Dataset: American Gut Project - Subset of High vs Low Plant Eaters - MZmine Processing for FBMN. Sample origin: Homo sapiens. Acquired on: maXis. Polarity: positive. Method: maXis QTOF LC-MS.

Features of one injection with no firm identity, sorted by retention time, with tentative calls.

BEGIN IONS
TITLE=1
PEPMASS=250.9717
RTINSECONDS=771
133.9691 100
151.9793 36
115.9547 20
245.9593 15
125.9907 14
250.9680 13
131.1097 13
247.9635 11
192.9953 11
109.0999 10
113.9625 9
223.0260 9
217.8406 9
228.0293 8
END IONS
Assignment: Likely inorganic or metal-containing ion.

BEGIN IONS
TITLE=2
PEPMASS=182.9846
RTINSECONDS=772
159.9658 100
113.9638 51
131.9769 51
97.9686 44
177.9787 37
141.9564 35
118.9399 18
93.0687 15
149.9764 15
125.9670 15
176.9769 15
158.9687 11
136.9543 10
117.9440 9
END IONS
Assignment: Likely inorganic or metal-containing ion.

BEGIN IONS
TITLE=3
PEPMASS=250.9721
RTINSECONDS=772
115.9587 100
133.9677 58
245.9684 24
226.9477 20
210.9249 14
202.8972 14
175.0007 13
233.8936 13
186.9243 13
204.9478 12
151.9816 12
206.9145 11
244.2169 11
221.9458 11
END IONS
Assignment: Likely inorganic or metal-containing ion.

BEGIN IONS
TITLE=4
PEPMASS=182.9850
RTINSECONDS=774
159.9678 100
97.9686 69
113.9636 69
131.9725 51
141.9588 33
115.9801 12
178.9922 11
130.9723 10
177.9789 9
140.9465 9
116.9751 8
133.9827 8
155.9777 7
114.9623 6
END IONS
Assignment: Likely inorganic or metal-containing ion.

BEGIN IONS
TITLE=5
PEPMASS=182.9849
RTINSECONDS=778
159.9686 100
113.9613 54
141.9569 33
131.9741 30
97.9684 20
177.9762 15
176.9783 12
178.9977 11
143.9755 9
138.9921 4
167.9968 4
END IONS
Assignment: Likely inorganic or metal-containing ion.

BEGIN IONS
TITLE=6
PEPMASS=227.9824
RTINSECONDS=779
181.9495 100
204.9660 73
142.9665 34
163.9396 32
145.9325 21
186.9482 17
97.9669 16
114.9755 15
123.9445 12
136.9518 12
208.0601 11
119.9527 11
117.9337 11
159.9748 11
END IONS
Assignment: Likely inorganic or metal-containing ion.

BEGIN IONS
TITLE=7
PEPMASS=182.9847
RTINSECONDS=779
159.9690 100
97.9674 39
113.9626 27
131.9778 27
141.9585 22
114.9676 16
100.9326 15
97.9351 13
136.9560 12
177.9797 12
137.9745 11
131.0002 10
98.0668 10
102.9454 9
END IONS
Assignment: Likely inorganic or metal-containing ion.

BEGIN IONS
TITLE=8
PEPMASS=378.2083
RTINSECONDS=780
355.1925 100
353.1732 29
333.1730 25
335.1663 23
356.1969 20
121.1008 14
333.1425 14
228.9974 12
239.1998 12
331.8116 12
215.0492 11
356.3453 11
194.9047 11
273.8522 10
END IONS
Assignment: Fragments with one fitting formula: 121.1008 C9H13+. No formula scored well. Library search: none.
